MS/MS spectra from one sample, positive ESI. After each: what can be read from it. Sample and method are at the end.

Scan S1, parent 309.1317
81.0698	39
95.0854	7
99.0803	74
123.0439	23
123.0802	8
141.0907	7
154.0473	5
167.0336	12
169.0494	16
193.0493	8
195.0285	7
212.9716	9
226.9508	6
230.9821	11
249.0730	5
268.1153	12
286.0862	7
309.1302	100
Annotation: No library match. Tentative formulas, best first: C16H21O6+ (74% of fragment height). Top candidate: [M+H]+ of C16H20O6. Assuming C16H21O6+: peaks explained: 195.0285 C9H7O5+, 193.0493 C10H9O4+, 169.0494 C8H9O4+, 167.0336 C8H7O4+, 141.0907 C8H13O2+, 123.0802 C8H11O+, 123.0439 C7H7O2+, 99.0803 C6H11O+, 95.0854 C7H11+, 81.0698 C6H9+. Retention time: 3.4 min.

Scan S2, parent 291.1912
70.0651	12	C4H8N+
76.0756	18	C3H10NO+
81.0698	50	C6H9+
84.0806	18	C5H10N+
95.0854	24	C7H11+
99.0441	11	C5H7O2+
102.0913	25	C5H12NO+
114.0548	100	C5H8NO2+
120.0807	12	C8H10N+
123.0801	15	C8H11O+
123.1166	48	C9H15+
143.0940	28
144.1018	26	C7H14NO2+
145.0494	19	C6H9O4+
202.1072	41	C9H16NO4+ (C4H11NO lost)
216.1229	12	C10H18NO4+ (C3H9NO lost)
216.9630	26
246.1321	15
Annotation: Best ion formula, uncertain: C13H27N2O5+. This ion alone may not settle the call. Retention time: 3.4 min.

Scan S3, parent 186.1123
57.0701	32	C4H9+
67.0542	32	C5H7+
79.0541	14	C6H7+
81.0698	100	C6H9+
82.0731	10
85.0283	16	C4H5O2+
85.0646	12	C5H9O+
93.0697	17	C7H9+ (C2H7NO3 lost)
102.0548	27	C4H8NO2+ (C5H8O lost)
102.0912	29	C5H12NO+ (C4H4O2 lost)
107.0854	11	C8H11+ (CH5NO3 lost)
121.1010	75
122.1043	15
123.1166	32
125.0595	10	C7H9O2+ (C2H7NO lost)
149.0958	17
167.1064	50
168.1098	12
Annotation: Ion C9H16NO3+, likely [M+H]+ of C9H15NO3; structure open. A better scan would help confirm this. Retention time: 3.4 min.
Ranked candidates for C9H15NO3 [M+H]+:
- CC(=O)CC(=O)NC(=O)CC(C)C (in silico): 0.06
- 2-methyl-N-(3-oxobutanoyl)butanamide, CCC(C)C(=O)NC(=O)CC(C)=O: 0.05
- N-(3-oxobutanoyl)pentanamide, CCCCC(=O)NC(=O)CC(C)=O: 0.04
- not listed: 0.85

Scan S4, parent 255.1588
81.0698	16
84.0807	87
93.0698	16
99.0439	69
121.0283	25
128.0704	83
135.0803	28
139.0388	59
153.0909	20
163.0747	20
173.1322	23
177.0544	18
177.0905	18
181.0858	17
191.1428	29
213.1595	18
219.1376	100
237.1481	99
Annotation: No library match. No formula scored well. Neutral losses: H2O to 237.1481, 2 H2O to 219.1376, CH2O2 + H2O to 191.1428. Fragments with one fitting formula: 153.0909 C9H13O2+, 139.0388 C7H7O3+, 135.0803 C9H11O+, 99.0439 C5H7O2+, 93.0698 C7H9+, 84.0807 C5H10N+, 81.0698 C6H9+. Commonly read as 84.0807 (lysine or pipecolate immonium), though other structures fit. Retention time: 3.4 min.

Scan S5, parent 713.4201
81.0698	8	C6H9+
84.0807	24	C5H10N+
99.0439	4
102.0912	7	C5H12NO+
115.0388	7	C5H7O3+
123.1166	27	C9H15+
159.0649	21	C7H11O4+
166.1587	7	C11H20N+
202.1071	6	C9H16NO4+
216.1227	100	C10H18NO4+
217.1261	6
242.1382	6	C12H20NO4+
285.1803	6	C14H25N2O4+
298.2007	29	C16H28NO4+
299.2040	3
499.3006	10	C25H43N2O8+
713.4196	30	C36H61N2O12+ (precursor)
Annotation: Best ion formula, uncertain: C36H61N2O12+. Retention time: 3.4 min.

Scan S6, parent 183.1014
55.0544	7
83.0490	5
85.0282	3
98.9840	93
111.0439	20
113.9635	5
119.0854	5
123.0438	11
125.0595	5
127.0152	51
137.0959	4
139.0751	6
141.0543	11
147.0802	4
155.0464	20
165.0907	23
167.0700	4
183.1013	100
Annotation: Composition C10H15O3+; not identified further. Some main peaks are unassigned, so the spectrum may be mixed. Retention time: 3.4 min.

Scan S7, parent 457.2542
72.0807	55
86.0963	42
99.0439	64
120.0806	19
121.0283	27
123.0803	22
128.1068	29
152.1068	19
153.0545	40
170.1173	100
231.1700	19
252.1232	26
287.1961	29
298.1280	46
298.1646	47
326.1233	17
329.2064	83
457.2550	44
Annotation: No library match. Tentative formulas, best first: C22H37N2O8+ (100% of fragment height). Fragments with one fitting formula: 170.1173 C9H16NO2+, 153.0545 C8H9O3+, 152.1068 C9H14NO+, 128.1068 C7H14NO+, 123.0803 C8H11O+, 120.0806 C8H10N+, 99.0439 C5H7O2+, 86.0963 C5H12N+, 72.0807 C4H10N+. Commonly read as 120.0806 (phenylalanine immonium), 86.0963 (leucine or isoleucine immonium), though other structures fit. Retention time: 3.5 min.

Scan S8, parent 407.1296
69.0335	12	C4H5O+
81.0334	10	C5H5O+
99.0440	10	C5H7O2+
111.0439	42	C6H7O2+
121.0645	11	C8H9O+
123.0438	11	C7H7O2+
129.0545	16	C6H9O3+
139.0498	16
153.0543	13	C8H9O3+
169.0606	13
181.0468	63	C7H10NaO4+
189.0755	26	C8H13O5+
205.0608	19
207.0861	12	C8H15O6+
223.0711	15
249.0730	53	C11H14NaO5+
347.1090	16	C16H20NaO7+ (C2H4O2 lost)
407.1299	100	C18H24NaO9+ (precursor)
Annotation: Ion C18H24NaO9+, likely [M+Na]+ of C18H24O9; structure open. A better scan would help confirm this. Retention time: 3.5 min.

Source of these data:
Organism or sample type: Alternaria
Mass spectrometer: Q Exactive
Sample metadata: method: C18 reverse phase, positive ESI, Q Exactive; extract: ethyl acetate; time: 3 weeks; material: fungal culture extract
Study: Chemical and Genetic Fungal Diversity
Keywords: LCMS, ALTERNARIA
Repository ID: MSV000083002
